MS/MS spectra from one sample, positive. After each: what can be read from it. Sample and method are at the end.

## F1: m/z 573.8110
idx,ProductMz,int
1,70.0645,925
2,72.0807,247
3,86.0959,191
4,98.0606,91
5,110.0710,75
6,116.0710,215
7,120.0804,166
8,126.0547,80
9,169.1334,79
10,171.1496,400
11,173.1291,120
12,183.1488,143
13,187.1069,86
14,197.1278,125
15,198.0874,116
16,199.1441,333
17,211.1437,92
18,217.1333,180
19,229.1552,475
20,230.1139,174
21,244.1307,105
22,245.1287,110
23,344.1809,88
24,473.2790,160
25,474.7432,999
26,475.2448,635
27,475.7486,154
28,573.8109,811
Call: Fragments with one fitting formula: 171.1496 C9H19N2O+, 169.1334 C9H17N2O+, 126.0547 C6H8NO2+, 120.0804 C8H10N+, 116.0710 C5H10NO2+, 110.0710 C5H8N3+, 86.0959 C5H12N+, 72.0807 C4H10N+, 70.0645 C4H8N+. Commonly read as 120.0804 (phenylalanine immonium), 86.0959 (leucine or isoleucine immonium), 70.0645 (proline immonium), though other structures fit. RT 385 s.

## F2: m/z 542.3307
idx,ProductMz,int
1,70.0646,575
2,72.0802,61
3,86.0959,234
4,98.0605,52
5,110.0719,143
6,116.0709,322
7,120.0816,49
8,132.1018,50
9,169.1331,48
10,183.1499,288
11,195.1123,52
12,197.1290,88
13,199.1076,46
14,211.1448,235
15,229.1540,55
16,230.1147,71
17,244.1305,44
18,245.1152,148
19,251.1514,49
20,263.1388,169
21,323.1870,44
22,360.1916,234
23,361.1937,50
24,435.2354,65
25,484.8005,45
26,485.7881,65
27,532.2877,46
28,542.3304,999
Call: Fragments with one fitting formula: 169.1331 C9H17N2O+, 132.1018 C6H14NO2+, 116.0709 C5H10NO2+, 98.0605 C5H8NO+, 86.0959 C5H12N+, 72.0802 C4H10N+, 70.0646 C4H8N+. Commonly read as 86.0959 (leucine or isoleucine immonium), 70.0646 (proline immonium), though other structures fit. RT 378 s.

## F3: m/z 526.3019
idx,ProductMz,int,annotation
1,70.0647,320,C4H8N+
2,86.0965,121,C5H12N+
3,130.0647,73,C9H8N+
4,144.0811,192,C10H10N+
5,158.0844,267,C10H10N2+•
6,159.0897,56,
7,169.1341,45,C9H17N2O+
8,171.0919,679,C11H11N2+
9,172.0956,95,
10,181.0978,250,C9H13N2O2+
11,184.1013,44,
12,197.1288,47,C10H17N2O2+
13,199.0875,77,
14,210.1279,50,C15H16N+
15,215.1398,482,
16,216.1430,54,
17,227.1547,659,C15H19N2+
18,228.1578,85,
19,239.1556,47,
20,267.1502,61,
21,268.1462,96,C18H20O2+•
22,284.1767,89,C19H24O2+•
23,296.1414,46,
24,312.1711,286,C18H22N3O2+
25,395.2288,220,C19H31N4O5+
26,413.2188,76,C22H29N4O4+
27,524.2767,54,
28,526.3021,999,C28H40N5O5+ (precursor)
Call: Best ion formula, uncertain: C28H40N5O5+. RT 388 s.
Candidates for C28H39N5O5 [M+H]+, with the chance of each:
11% CC(C)CC1NC(C(=O)NCC(=O)N2CCCC2C(=O)NC(C(=O)O)C(C)C)Cc2c[nH]c3cccc1c23 (in silico)
89% not listed

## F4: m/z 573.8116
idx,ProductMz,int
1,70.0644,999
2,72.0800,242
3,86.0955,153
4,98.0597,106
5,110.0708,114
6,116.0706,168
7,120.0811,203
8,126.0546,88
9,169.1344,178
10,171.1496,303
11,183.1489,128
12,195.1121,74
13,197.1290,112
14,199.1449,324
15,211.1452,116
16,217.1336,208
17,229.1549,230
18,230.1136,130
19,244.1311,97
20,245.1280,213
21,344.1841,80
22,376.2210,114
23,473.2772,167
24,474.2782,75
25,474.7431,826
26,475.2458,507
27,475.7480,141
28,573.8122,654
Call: Fragments with one fitting formula: 171.1496 C9H19N2O+, 126.0546 C6H8NO2+, 120.0811 C8H10N+, 116.0706 C5H10NO2+, 110.0708 C5H8N3+, 98.0597 C5H8NO+, 70.0644 C4H8N+. Commonly read as 120.0811 (phenylalanine immonium), 70.0644 (proline immonium), though other structures fit. RT 383 s.

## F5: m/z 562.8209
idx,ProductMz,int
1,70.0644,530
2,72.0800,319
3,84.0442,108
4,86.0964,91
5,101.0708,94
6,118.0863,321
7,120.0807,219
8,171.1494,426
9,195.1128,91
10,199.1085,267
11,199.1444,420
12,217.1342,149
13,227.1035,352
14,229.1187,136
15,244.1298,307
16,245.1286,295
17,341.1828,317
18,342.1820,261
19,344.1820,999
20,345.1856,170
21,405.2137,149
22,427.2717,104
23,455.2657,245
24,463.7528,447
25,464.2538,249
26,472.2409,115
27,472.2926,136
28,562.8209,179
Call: Fragments with one fitting formula: 171.1494 C9H19N2O+, 120.0807 C8H10N+, 118.0863 C5H12NO2+, 101.0708 C4H9N2O+, 86.0964 C5H12N+, 84.0442 C4H6NO+, 70.0644 C4H8N+. Commonly read as 120.0807 (phenylalanine immonium), 70.0644 (proline immonium), though other structures fit. RT 387 s.

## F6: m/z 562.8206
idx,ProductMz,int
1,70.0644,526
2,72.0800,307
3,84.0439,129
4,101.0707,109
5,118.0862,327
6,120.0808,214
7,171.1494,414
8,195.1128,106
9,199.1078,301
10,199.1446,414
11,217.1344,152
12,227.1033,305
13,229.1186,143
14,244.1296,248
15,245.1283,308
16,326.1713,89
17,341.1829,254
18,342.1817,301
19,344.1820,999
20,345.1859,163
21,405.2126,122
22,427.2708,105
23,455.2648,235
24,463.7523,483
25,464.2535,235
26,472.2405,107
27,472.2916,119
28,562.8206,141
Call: Fragments with one fitting formula: 171.1494 C9H19N2O+, 120.0808 C8H10N+, 118.0862 C5H12NO2+, 101.0707 C4H9N2O+, 84.0439 C4H6NO+. Commonly read as 120.0808 (phenylalanine immonium), though other structures fit. RT 388 s.

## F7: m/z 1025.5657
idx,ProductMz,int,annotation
1,70.0646,39,C4H8N+
2,169.1336,114,C9H17N2O+
3,197.1285,166,C10H17N2O2+
4,245.1281,43,C14H17N2O2+
5,294.1813,52,C15H24N3O3+
6,342.1815,73,C19H24N3O3+
7,344.1818,144,
8,358.2122,43,C20H28N3O3+
9,413.2552,41,C23H33N4O3+
10,427.2712,34,
11,441.2494,75,
12,454.2296,69,
13,455.2199,33,
14,455.2647,136,
15,472.2404,55,
16,486.2704,75,
17,526.3389,38,
18,554.3337,112,
19,555.3341,49,
20,571.3603,36,
21,583.3235,226,
22,584.3267,77,
23,654.3979,59,
24,682.3922,263,
25,683.3954,98,
26,926.4970,78,C45H68N9O12+ loss of C5H9NO
27,927.4985,43,C49H67N8O10+ loss of CH10N2O3
28,1025.5641,999,C50H77N10O13+ (precursor)
Call: Best ion formula, uncertain: C50H77N10O13+. RT 382 s.

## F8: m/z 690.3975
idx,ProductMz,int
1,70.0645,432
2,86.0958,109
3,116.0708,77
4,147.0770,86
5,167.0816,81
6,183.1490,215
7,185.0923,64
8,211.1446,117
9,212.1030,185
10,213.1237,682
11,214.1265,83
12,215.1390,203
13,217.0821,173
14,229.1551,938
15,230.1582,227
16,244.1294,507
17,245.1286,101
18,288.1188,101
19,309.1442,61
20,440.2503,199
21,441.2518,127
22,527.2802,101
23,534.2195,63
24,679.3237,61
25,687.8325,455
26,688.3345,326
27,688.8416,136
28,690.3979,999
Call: Fragments with one fitting formula: 167.0816 C8H11N2O2+, 116.0708 C5H10NO2+, 86.0958 C5H12N+, 70.0645 C4H8N+. Commonly read as 70.0645 (proline immonium), though other structures fit. RT 380 s.

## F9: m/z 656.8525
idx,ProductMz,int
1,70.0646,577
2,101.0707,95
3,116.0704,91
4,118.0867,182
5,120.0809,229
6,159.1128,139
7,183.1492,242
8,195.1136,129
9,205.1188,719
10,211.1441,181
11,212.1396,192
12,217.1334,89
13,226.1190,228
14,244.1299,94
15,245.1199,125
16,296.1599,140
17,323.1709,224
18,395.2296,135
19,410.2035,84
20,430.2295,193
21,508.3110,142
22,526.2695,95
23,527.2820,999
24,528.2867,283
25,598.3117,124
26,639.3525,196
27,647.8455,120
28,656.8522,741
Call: Fragments with one fitting formula: 159.1128 C7H15N2O2+, 120.0809 C8H10N+, 118.0867 C5H12NO2+, 116.0704 C5H10NO2+, 101.0707 C4H9N2O+, 70.0646 C4H8N+. Commonly read as 120.0809 (phenylalanine immonium), 70.0646 (proline immonium), though other structures fit. RT 386 s.

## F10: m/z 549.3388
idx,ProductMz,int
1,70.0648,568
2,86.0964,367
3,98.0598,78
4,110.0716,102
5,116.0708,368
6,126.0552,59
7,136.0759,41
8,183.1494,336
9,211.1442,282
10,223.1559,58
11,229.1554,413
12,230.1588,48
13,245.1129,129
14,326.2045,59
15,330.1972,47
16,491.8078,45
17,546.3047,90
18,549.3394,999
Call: Fragments with one fitting formula: 136.0759 C8H10NO+, 126.0552 C6H8NO2+, 116.0708 C5H10NO2+, 98.0598 C5H8NO+, 86.0964 C5H12N+, 70.0648 C4H8N+. Commonly read as 86.0964 (leucine or isoleucine immonium), 70.0648 (proline immonium), though other structures fit. RT 387 s.

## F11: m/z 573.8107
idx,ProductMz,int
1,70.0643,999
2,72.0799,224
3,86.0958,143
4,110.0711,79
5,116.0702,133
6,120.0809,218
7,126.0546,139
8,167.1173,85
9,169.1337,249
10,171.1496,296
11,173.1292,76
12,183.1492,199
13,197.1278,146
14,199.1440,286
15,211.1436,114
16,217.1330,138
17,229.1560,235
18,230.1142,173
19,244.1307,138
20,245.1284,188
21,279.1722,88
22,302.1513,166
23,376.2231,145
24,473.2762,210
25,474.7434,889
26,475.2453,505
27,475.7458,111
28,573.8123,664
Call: Fragments with one fitting formula: 171.1496 C9H19N2O+, 169.1337 C9H17N2O+, 126.0546 C6H8NO2+, 120.0809 C8H10N+, 116.0702 C5H10NO2+, 110.0711 C5H8N3+, 86.0958 C5H12N+. Commonly read as 120.0809 (phenylalanine immonium), though other structures fit. RT 381 s.

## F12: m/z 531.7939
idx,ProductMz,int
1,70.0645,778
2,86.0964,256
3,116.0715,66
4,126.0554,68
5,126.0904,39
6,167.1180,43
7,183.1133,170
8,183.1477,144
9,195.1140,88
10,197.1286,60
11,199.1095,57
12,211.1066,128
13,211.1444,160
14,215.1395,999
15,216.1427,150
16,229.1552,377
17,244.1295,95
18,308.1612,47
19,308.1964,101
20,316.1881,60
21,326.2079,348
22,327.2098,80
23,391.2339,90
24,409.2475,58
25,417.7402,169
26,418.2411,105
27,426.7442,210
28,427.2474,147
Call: Fragments with one fitting formula: 126.0554 C6H8NO2+, 86.0964 C5H12N+, 70.0645 C4H8N+. Commonly read as 86.0964 (leucine or isoleucine immonium), 70.0645 (proline immonium), though other structures fit. RT 387 s.

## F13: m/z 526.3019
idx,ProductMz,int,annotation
1,70.0645,341,C4H8N+
2,86.0961,96,C5H12N+
3,130.0656,55,C9H8N+
4,144.0808,157,C10H10N+
5,158.0843,228,C10H10N2+•
6,159.0899,47,
7,169.1346,87,
8,171.0920,566,C11H11N2+
9,172.0946,56,
10,181.0976,214,C9H13N2O2+
11,197.1288,78,C10H17N2O2+
12,215.1393,390,C10H19N2O3+
13,216.1439,47,
14,227.1548,479,C15H19N2+
15,228.1586,78,
16,267.1510,54,
17,268.1457,90,C18H20O2+•
18,284.1769,79,C19H24O2+•
19,312.1719,288,C20H24O3+•
20,313.1732,51,
21,395.2292,196,C19H31N4O5+
22,396.2308,46,
23,413.2187,65,C22H29N4O4+
24,474.7447,54,
25,475.2457,47,
26,524.2776,102,
27,524.7814,108,
28,526.3029,999,C28H40N5O5+ (precursor)
Call: Best ion formula, uncertain: C28H40N5O5+. RT 387 s.
Candidates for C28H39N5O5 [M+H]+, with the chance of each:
11% CC(C)CC1NC(C(=O)NCC(=O)N2CCCC2C(=O)NC(C(=O)O)C(C)C)Cc2c[nH]c3cccc1c23 (in silico)
89% not listed

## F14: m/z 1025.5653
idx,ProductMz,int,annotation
1,70.0646,50,C4H8N+
2,169.1339,122,C9H17N2O+
3,197.1285,175,C10H17N2O2+
4,229.1184,42,
5,245.1290,41,C14H17N2O2+
6,294.1817,55,C15H24N3O3+
7,342.1815,75,C19H24N3O3+
8,344.1823,153,
9,358.2133,50,
10,413.2554,39,
11,441.2505,74,
12,454.2306,62,
13,455.2653,141,
14,456.2700,33,
15,472.2414,49,
16,472.2917,34,
17,486.2709,65,
18,554.3340,108,
19,555.3356,53,
20,571.3600,35,
21,583.3248,200,
22,584.3274,61,
23,654.3986,61,
24,682.3928,227,
25,683.3953,89,
26,926.4968,77,C45H68N9O12+ loss of C5H9NO
27,927.4987,41,C49H67N8O10+ loss of CH10N2O3
28,1025.5654,999,C50H77N10O13+ (precursor)
Call: Best ion formula, uncertain: C50H77N10O13+. RT 384 s.

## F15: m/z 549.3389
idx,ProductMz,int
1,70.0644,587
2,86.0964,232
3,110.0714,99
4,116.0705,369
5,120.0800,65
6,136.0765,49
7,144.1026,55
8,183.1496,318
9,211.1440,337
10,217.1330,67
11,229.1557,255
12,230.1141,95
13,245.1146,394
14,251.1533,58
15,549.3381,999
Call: Fragments with one fitting formula: 116.0705 C5H10NO2+, 110.0714 C5H8N3+, 86.0964 C5H12N+. Commonly read as 110.0714 (histidine immonium), 86.0964 (leucine or isoleucine immonium), though other structures fit. RT 384 s.

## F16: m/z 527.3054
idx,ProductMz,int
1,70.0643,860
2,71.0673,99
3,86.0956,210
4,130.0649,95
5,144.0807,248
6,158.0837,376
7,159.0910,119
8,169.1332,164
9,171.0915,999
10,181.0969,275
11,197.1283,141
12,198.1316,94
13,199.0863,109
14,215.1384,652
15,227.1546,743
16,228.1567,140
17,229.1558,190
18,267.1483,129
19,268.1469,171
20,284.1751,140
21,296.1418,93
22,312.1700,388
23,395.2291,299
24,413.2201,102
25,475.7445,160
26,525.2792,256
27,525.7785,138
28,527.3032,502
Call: Fragments with one fitting formula: 171.0915 C11H11N2+, 169.1332 C9H17N2O+, 159.0910 C10H11N2+, 144.0807 C10H10N+, 130.0649 C9H8N+. RT 382 s.

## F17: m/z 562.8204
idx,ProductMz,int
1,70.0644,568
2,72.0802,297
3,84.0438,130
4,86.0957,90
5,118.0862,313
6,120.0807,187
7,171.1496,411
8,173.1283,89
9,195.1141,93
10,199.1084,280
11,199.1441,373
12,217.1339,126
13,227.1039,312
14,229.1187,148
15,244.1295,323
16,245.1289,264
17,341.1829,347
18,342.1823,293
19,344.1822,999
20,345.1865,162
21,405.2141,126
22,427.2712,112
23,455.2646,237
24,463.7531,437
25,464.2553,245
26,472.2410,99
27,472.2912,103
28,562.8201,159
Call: Fragments with one fitting formula: 173.1283 C8H17N2O2+, 171.1496 C9H19N2O+, 120.0807 C8H10N+, 118.0862 C5H12NO2+, 86.0957 C5H12N+, 84.0438 C4H6NO+, 72.0802 C4H10N+, 70.0644 C4H8N+. Commonly read as 120.0807 (phenylalanine immonium), 70.0644 (proline immonium), though other structures fit. RT 385 s.

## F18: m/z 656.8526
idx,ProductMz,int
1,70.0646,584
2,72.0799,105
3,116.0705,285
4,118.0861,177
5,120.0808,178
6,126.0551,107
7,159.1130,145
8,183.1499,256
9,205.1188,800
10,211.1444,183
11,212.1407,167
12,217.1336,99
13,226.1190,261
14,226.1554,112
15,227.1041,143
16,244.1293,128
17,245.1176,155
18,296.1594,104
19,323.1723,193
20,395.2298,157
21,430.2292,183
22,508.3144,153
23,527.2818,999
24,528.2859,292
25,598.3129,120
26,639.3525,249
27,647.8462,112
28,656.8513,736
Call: Fragments with one fitting formula: 159.1130 C7H15N2O2+, 126.0551 C6H8NO2+, 120.0808 C8H10N+, 118.0861 C5H12NO2+, 116.0705 C5H10NO2+, 70.0646 C4H8N+. Commonly read as 120.0808 (phenylalanine immonium), 70.0646 (proline immonium), though other structures fit. RT 387 s.

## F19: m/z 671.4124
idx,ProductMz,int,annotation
1,70.0644,156,C4H8N+
2,98.0598,43,C5H8NO+
3,120.0805,145,C8H10N+
4,126.0549,100,C6H8NO2+
5,167.1181,46,C9H15N2O+
6,171.1494,72,C9H19N2O+
7,195.1131,71,C10H15N2O2+
8,199.1443,48,C10H19N2O2+
9,217.1339,250,C13H17N2O+
10,218.1366,34,
11,245.1286,262,C14H17N2O2+
12,246.1319,44,
13,263.1400,39,
14,279.1706,190,C15H23N2O3+
15,280.1741,31,
16,342.1819,62,C19H24N3O3+
17,360.1923,107,C19H26N3O4+
18,376.2233,306,C20H30N3O4+
19,377.2261,68,
20,473.2758,999,C25H37N4O5+
21,474.2789,279,
22,475.2821,39,
23,671.4115,454,C35H55N6O7+ (precursor)
Call: Tentatively CC(C)CC(NC(=O)C(Cc1ccccc1)NC(=O)C1CCCN1C(=O)C1CCCN1C(=O)C(NC(=O)C(N)C(C)C)C(C)C)C(=O)O or a related isomer (C35H54N6O7, [M+H]+). Class: Polypeptides. RT 385 s.
Candidates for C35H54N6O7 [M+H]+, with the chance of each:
58% CC(C)CC(NC(=O)C(Cc1ccccc1)NC(=O)C1CCCN1C(=O)C1CCCN1C(=O)C(NC(=O)C(N)C(C)C)C(C)C)C(=O)O
5% CCC(C)C(NC(=O)C(Cc1ccccc1)NC(=O)C1CCCN1C(=O)C1CCCN1C(=O)C(NC(=O)C(N)C(C)C)C(C)C)C(=O)O (in silico)
37% not listed

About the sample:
Organism: Burkholderia
MS platform: impact
Preparation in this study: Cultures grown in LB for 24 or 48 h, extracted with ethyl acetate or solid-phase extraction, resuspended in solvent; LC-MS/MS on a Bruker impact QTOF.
Strain: Burkholderia dolosa AU0645
Time: 48 h
Extract: solid-phase extraction
Medium: LB
Project: Burkholderia trimethoprim LB
MassIVE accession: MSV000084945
